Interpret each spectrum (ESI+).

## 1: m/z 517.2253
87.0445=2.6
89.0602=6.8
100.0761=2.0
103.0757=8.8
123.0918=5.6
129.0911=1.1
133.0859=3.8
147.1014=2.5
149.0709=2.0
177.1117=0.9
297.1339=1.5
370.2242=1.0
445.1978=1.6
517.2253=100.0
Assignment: Low-mass fragments fit 89.0602 C4H9O2+, 87.0445 C4H7O2+. Often a marker: 89.0602 (polyethylene glycol unit); isomers are possible. Formula candidates: C19H37N2O14+ 0.11. Observed at 3.4 min.

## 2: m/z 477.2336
83.0497=6.9 <C5H7O+>
111.0443=14.3 <C6H7O2+>
127.0755=4.6 <C7H11O2+>
129.0547=5.6 <C6H9O3+>
155.0702=100.0
156.0735=9.9
173.0808=25.7 <C8H13O4+>
217.1069=20.3 <C10H17O5+>
261.1331=6.0 <C12H21O6+>
275.1462=4.8
389.1803=9.3 <C18H29O9+ (C4H8O2 lost)>
433.2074=4.3 <C20H33O10+ (C2H4O lost)>
477.2336=8.3 <C22H37O11+ (precursor)>
Assignment: Likely formula C22H36O11 ([M+H]+, ion C22H37O11+). Observed at 3.4 min.
Chance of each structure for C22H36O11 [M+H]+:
  O=C1CCCCC(=O)OCCOCCOC(=O)CCCCC(=O)OCCOCCOCCO1 (in silico) 20%
  not listed 80%

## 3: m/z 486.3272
85.0653=23.3 <C5H9O+>
87.0446=47.7 <C4H7O2+>
89.0602=26.5 <C4H9O2+>
103.0757=100.0 <C5H11O2+>
104.0790=6.5
117.0912=8.5 <C6H13O2+>
129.0911=29.6 <C7H13O2+>
133.0860=14.8
147.1015=32.2 <C7H15O3+>
173.1172=13.1 <C9H17O3+>
177.1121=4.1 <C8H17O4+>
486.3268=16.0 <C22H48NO10+ (precursor)>
Assignment: Tentatively C=CCOCCOCCOCCOCCOCCOCCOCCOCCOCCOC (C22H44O10, [M+NH4]+). Class: Organooxygen compounds. Observed at 3.4 min.
Chance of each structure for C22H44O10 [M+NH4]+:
  C=CCOCCOCCOCCOCCOCCOCCOCCOCCOCCOC 61%
  not listed 39%

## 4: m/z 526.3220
89.0602=24.2 <C4H9O2+>
99.0445=25.7 <C5H7O2+>
111.0443=15.4 <C6H7O2+>
129.0549=6.3 <C6H9O3+>
133.0860=14.6
155.0702=82.6
173.0808=60.6 <C8H13O4+>
217.1068=36.0 <C10H17O5+>
261.1330=43.6 <C12H21O6+>
305.1591=21.3 <C14H25O7+>
349.1860=9.9 <C16H29O8+>
393.2115=8.5 <C18H33O9+>
481.2645=36.4 <C22H41O11+ (C2H7N lost)>
526.3222=100.0 <C24H48NO11+ (precursor)>
Assignment: Tentative composition C24H48NO11+. Observed at 3.4 min.

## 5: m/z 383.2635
87.0810=26.9 <C5H11O+>
89.0602=77.1 <C4H9O2+>
103.0757=100.0 <C5H11O2+>
104.0791=6.4
117.0912=5.5 <C6H13O2+>
131.1067=27.8 <C7H15O2+>
133.0859=12.8
147.1015=22.9 <C7H15O3+>
175.1328=5.0 <C9H19O3+>
Assignment: Tentatively CCCOCCOCCOCCOCCOCCOCCOCCOC (C18H38O8, [M+H]+). Observed at 3.4 min.
Chance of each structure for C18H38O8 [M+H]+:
  CCCOCCOCCOCCOCCOCCOCCOCCOC 52%
  COCCOCCOCCOCCOCCOCCOCCOC(C)C 13%
  not listed 35%

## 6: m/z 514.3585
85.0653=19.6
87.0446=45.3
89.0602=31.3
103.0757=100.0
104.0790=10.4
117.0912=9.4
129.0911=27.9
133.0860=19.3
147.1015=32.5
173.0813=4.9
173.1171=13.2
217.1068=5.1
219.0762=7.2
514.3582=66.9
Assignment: Low-mass fragments fit 89.0602 C4H9O2+, 87.0446 C4H7O2+. Often a marker: 89.0602 (polyethylene glycol unit); isomers are possible. Observed at 3.4 min.

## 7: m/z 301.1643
83.0497=13.5 <C5H7O+>
89.0238=18.3 <C3H5O3+>
111.0442=75.3 <C6H7O2+>
121.1013=21.9 <C9H13+>
129.0546=15.9 <C6H9O3+>
133.1011=14.3
149.0960=100.0 <C10H13O+>
155.0701=46.5
173.0807=82.5 <C8H13O4+>
177.0908=20.2
195.1013=17.4 <C11H15O3+>
239.1273=15.9 <C13H19O4+ (C2H6O2 lost)>
283.1535=28.2 <C15H23O5+ (H2O lost)>
301.1640=72.9 <C15H25O6+ (precursor)>
Assignment: Tentative composition C15H25O6+. Observed at 3.5 min.

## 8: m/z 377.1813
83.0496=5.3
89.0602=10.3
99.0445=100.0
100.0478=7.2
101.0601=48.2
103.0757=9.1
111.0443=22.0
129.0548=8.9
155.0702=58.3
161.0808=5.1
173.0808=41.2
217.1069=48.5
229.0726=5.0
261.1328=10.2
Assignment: Formula candidates: C17H29O9+ 0.53. If right, neutral C17H28O9, [M+H]+. If C17H29O9+: fragments: 261.1328 C12H21O6+, 229.0726 C10H13O6+, 217.1069 C10H17O5+, 173.0808 C8H13O4+, 161.0808 C7H13O4+, 129.0548 C6H9O3+, 111.0443 C6H7O2+, 103.0757 C5H11O2+, 101.0601 C5H9O2+, 99.0445 C5H7O2+, 89.0602 C4H9O2+, 83.0496 C5H7O+. Observed at 3.5 min.

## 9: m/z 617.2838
149.0710=4.3 <C8H9N2O+>
175.0502=12.9 <C9H7N2O2+>
193.0607=29.1 <C9H9N2O3+>
207.1126=5.0 <C11H15N2O2+>
251.1024=100.0
252.1056=13.5
Assignment: Tentative composition C30H41N4O10+. Observed at 3.5 min.

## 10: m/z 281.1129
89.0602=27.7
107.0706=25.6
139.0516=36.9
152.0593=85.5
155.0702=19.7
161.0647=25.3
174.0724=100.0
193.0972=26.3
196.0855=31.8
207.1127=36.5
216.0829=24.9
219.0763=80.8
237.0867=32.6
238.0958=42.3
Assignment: Probably not a sample metabolite as such: calcium adduct ion, CaC10H22N2O3Na+. Observed at 3.5 min.

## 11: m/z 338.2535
89.0611=5.9 <C4H9O2+>
103.0757=100.0 <C5H11O2+>
104.0801=7.4
129.0909=10.8 <C7H13O2+>
147.1015=79.2 <C7H15O3+>
148.1066=6.1
338.2537=75.0 <C16H36NO6+ (precursor)>
Assignment: Tentative composition C16H36NO6+. Observed at 3.5 min.

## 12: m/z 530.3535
85.0653=24.9 <C5H9O+>
87.0446=50.0 <C4H7O2+>
89.0602=27.2 <C4H9O2+>
103.0757=100.0 <C5H11O2+>
104.0790=5.6
117.0912=8.7 <C6H13O2+>
129.0911=30.2 <C7H13O2+>
133.0859=15.9
147.1015=31.7 <C7H15O3+>
173.1172=13.6 <C9H17O3+>
177.1121=4.5 <C8H17O4+>
530.3531=17.5 <C24H52NO11+ (precursor)>
Assignment: Tentatively C=CCOCCOCCOCCOCCOCCOCCOCCOCCOCCOCCOC (C24H48O11, [M+NH4]+). Observed at 3.5 min.
Chance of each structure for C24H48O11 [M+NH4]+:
  C=CCOCCOCCOCCOCCOCCOCCOCCOCCOCCOCCOC 52%
  C=COCCCOCCOCCOCCOCCOCCOCCOCCOCCOCCOC 3%
  not listed 45%

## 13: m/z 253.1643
89.0602=76.9 <C4H9O2+>
90.0635=4.0
103.0757=100.0 <C5H11O2+>
104.0790=6.5
133.0860=34.3
147.1015=15.9 <C7H15O3+>
177.1122=4.6 <C8H17O4+ (C3H8O2 lost)>
253.1643=9.5 <C11H25O6+ (precursor)>
Assignment: Likely 2,5,8,11,14-Pentaoxahexadecan-16-ol, COCCOCCOCCOCCOCCO or a close isomer (C11H24O6, [M+H]+). Observed at 3.5 min.
Chance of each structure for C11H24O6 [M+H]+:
  2,5,8,11,14-Pentaoxahexadecan-16-ol, COCCOCCOCCOCCOCCO 48%
  not listed 52%

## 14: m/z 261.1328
83.0497=10.5 <C5H7O+>
89.0602=5.1 <C4H9O2+>
111.0443=17.3 <C6H7O2+>
113.0599=4.6 <C6H9O2+>
127.0754=8.9 <C7H11O2+>
129.0547=6.0 <C6H9O3+>
155.0702=100.0
156.0734=11.0
173.0808=25.5 <C8H13O4+ (C4H8O2 lost)>
217.1069=6.0 <C10H17O5+ (C2H4O lost)>
261.1330=25.7 <C12H21O6+ (precursor)>
Assignment: Tentative composition C12H21O6+. Possibly formed in the source. Observed at 3.5 min.

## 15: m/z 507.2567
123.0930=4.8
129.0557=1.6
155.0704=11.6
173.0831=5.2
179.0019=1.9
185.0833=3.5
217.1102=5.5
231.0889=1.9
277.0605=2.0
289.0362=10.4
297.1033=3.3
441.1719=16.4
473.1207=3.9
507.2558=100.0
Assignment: The ion is C22H44KO10+. This ion alone may not settle the call. Observed at 3.5 min.

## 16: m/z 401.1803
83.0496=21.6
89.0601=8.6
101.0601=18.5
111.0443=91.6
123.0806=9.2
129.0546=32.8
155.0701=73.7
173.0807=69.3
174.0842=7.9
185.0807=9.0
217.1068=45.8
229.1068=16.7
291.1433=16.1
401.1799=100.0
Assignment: Probably not a sample metabolite as such: magnesium adduct ion, MgC13H33N2O8S+. Observed at 3.5 min.

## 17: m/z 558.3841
85.0653=22.5 <C5H9O+>
87.0446=41.6 <C4H7O2+>
89.0602=30.0 <C4H9O2+>
103.0757=100.0 <C5H11O2+>
104.0790=7.8
117.0912=9.8 <C6H13O2+>
129.0910=33.6 <C7H13O2+>
133.0859=21.2
147.1015=39.5 <C7H15O3+>
155.0703=6.2
173.1171=14.2 <C9H17O3+>
177.1123=6.4 <C8H17O4+>
217.1073=4.2 <C10H17O5+>
558.3842=98.9 <C26H56NO11+ (precursor)>
Assignment: Likely formula C26H52O11 ([M+NH4]+, ion C26H56NO11+). This scan alone may not settle the call. Observed at 3.5 min.
Chance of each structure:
  COCCOCCOCCOCCOCCOCCOCCOCCOCCCCC(=O)OC(C)(C)C as [M+NH4]+ (in silico) 6%
  CCCNCCOCCOCCOCCOCCOCCOCCOCCOCCOCCOCCOC as [M+H]+ 5%
  not listed 89%

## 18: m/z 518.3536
89.0602=19.9 <C4H9O2+>
103.0757=100.0 <C5H11O2+>
104.0790=6.4
133.0860=12.5
147.1015=42.4 <C7H15O3+>
219.0762=28.8
220.0795=4.2
327.2009=6.2 <C14H31O8+>
501.2442=5.4
Assignment: Tentative composition C23H52NO11+. Observed at 3.5 min.

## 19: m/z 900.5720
87.0445=4.8 <C4H7O2+>
89.0601=13.6 <C4H9O2+>
103.0757=100.0 <C5H11O2+>
104.0790=6.0
117.0926=8.5 <C6H13O2+>
133.0859=9.7
147.1014=32.7 <C7H15O3+>
900.5709=7.6 <C40H86NO20+ (precursor)>
Assignment: Likely formula C40H82O20 ([M+NH4]+, ion C40H86NO20+). Observed at 3.5 min.
Chance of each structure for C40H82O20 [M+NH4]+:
  COCCOCCOCCOCCOCCOCCOCCOCCOCCOCCOCCOCCOCCOCCOCCOCCOCCOCCOCCOC (in silico) 17%
  not listed 83%

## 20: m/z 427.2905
87.0809=25.7 <C5H11O+>
89.0602=92.1 <C4H9O2+>
103.0757=100.0 <C5H11O2+>
107.0705=25.3 <C4H11O3+>
117.0911=8.1 <C6H13O2+>
131.1067=25.2 <C7H15O2+>
133.0859=14.9
147.1015=20.1 <C7H15O3+>
149.0709=77.4
193.0970=46.1
219.0762=71.2
255.1336=8.2
281.1129=14.2
323.1135=23.4
Assignment: Tentative composition C20H43O9+. Observed at 3.5 min.

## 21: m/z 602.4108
85.0654=21.4 <C5H9O+>
87.0446=35.1 <C4H7O2+>
89.0602=24.5 <C4H9O2+>
103.0758=86.6 <C5H11O2+>
104.0792=4.7
117.0913=10.1 <C6H13O2+>
129.0911=30.5 <C7H13O2+>
133.0860=19.4
147.1015=34.8 <C7H15O3+>
155.0726=4.3
173.0809=3.6 <C8H13O4+>
173.1196=15.1 <C9H17O3+>
177.1125=4.8 <C8H17O4+>
602.4109=100.0 <C28H60NO12+ (precursor)>
Assignment: Tentative composition C28H60NO12+. Observed at 3.6 min.
Chance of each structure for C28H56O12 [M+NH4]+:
  C=CCOCCOCCOCCOCCOCCOCCOCCOCCOCCOCCOCCOC(C)C 11%
  not listed 89%

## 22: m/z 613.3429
83.0497=8.7 <C5H7O+>
87.0446=6.2 <C4H7O2+>
89.0602=40.5 <C4H9O2+>
111.0443=21.1 <C6H7O2+>
127.0754=6.0 <C7H11O2+>
133.0859=18.3
137.0596=9.0 <C8H9O2+>
155.0702=100.0
156.0735=9.7
173.0808=50.7 <C8H13O4+>
199.0963=6.2 <C10H15O4+>
217.1069=23.6 <C10H17O5+>
261.1330=24.9 <C12H21O6+>
305.1592=8.8 <C14H25O7+>
Assignment: Tentative composition C28H53O14+. Observed at 3.6 min.

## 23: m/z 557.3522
85.0653=25.1 <C5H9O+>
87.0446=49.4 <C4H7O2+>
89.0602=29.6 <C4H9O2+>
103.0757=100.0 <C5H11O2+>
104.0791=5.4
117.0912=10.4 <C6H13O2+>
129.0911=23.5 <C7H13O2+>
133.0860=15.5
147.1015=26.8 <C7H15O3+>
173.1171=7.0 <C9H17O3+>
527.2899=4.3
Assignment: Tentatively C=CCOCCOCCOCCOCCOCCOCCOCCOCCOCCOCCOCCOC (C26H52O12, [M+H]+). Class: Organooxygen compounds. Observed at 3.6 min.
Chance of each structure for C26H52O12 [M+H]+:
  C=CCOCCOCCOCCOCCOCCOCCOCCOCCOCCOCCOCCOC 61%
  COCCOCCOCCOCCOCCOCCOCCOCCOCCOCCOC1CCCCO1 6%
  C=COCCCOCCOCCOCCOCCOCCOCCOCCOCCOCCOCCOC 3%
  not listed 30%

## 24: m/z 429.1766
89.0602=29.2
103.0757=26.0 <C5H11O2+>
107.0705=35.5 <C4H11O3+>
147.1015=8.8 <C7H15O3+>
149.0709=100.0 <C8H9N2O+>
150.0745=8.8
193.0970=65.7 <C10H13N2O2+>
194.1004=8.7
219.0762=96.0 <C11H11N2O3+>
220.0796=12.8
255.1337=11.7
281.1127=21.8 <C13H17N2O5+>
323.1135=14.9 <C17H15N4O3+>
429.1763=11.5 <C21H25N4O6+ (precursor)>
Assignment: Tentative composition C21H25N4O6+. Observed at 3.7 min.
Chance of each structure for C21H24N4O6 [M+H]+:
  Cc1ccc(NC(=O)Nc2ccc(C)c(NC(=O)OCCOCCO)c2)cc1N=C=O (in silico) 14%
  not listed 86%

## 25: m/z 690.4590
85.0653=23.9 <C5H9O+>
87.0446=55.2 <C4H7O2+>
89.0602=34.4 <C4H9O2+>
103.0757=100.0 <C5H11O2+>
104.0789=7.6
117.0912=12.8 <C6H13O2+>
129.0911=26.9 <C7H13O2+>
133.0859=18.8
147.1015=30.1 <C7H15O3+>
155.0701=5.3
173.1172=10.5 <C9H17O3+>
177.1121=5.1 <C8H17O4+>
690.4625=45.4 <C32H68NO14+ (precursor)>
Assignment: Tentative composition C32H68NO14+. Observed at 3.7 min.

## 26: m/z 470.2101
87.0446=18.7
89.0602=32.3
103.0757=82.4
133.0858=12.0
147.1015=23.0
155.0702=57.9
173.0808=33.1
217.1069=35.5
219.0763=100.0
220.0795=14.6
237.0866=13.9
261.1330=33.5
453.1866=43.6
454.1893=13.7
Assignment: Mass differences fit NH3 to 453.1866. Low-mass fragments fit 89.0602 C4H9O2+, 87.0446 C4H7O2+. Often a marker: 89.0602 (polyethylene glycol unit); isomers are possible. Formula candidates: C19H33N3NaO9+ 0.13. Observed at 3.7 min.

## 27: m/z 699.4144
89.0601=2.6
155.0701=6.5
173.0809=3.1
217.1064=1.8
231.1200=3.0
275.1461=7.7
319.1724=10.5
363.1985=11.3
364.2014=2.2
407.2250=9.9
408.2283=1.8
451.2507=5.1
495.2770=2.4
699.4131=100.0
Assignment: Low-mass fragments fit 89.0601 C4H9O2+. Often a marker: 89.0601 (polyethylene glycol unit); isomers are possible. Formula candidates: C40H59O10+ 0.12. Observed at 3.7 min.

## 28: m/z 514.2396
89.0602=15.6 <C4H9O2+>
107.0705=25.2 <C4H11O3+>
111.0442=17.3 <C6H7O2+>
155.0701=54.3
173.0807=38.8 <C8H13O4+>
217.1069=86.0 <C10H17O5+>
218.1103=11.2
219.0762=100.0 <C11H11N2O3+>
220.0794=13.9
261.1329=23.3 <C12H21O6+>
268.0832=33.2 <C12H14NO6+>
281.1128=40.0 <C13H17N2O5+>
323.1697=10.1 <C14H27O8+>
497.2125=27.3 <C23H33N2O10+ (NH3 lost)>
Assignment: Tentative composition C23H36N3O10+. Observed at 3.7 min.

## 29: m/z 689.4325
85.0653=26.2 <C5H9O+>
87.0445=56.2 <C4H7O2+>
89.0602=34.9 <C4H9O2+>
103.0757=100.0 <C5H11O2+>
104.0790=5.4
117.0912=16.2 <C6H13O2+>
129.0910=27.9 <C7H13O2+>
133.0859=18.1
147.1014=27.8 <C7H15O3+>
173.1170=9.0 <C9H17O3+>
Assignment: Tentative composition C32H65O15+. Observed at 3.7 min.

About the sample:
Sample origin: Homo sapiens
Mass spectrometer: Q Exactive
Study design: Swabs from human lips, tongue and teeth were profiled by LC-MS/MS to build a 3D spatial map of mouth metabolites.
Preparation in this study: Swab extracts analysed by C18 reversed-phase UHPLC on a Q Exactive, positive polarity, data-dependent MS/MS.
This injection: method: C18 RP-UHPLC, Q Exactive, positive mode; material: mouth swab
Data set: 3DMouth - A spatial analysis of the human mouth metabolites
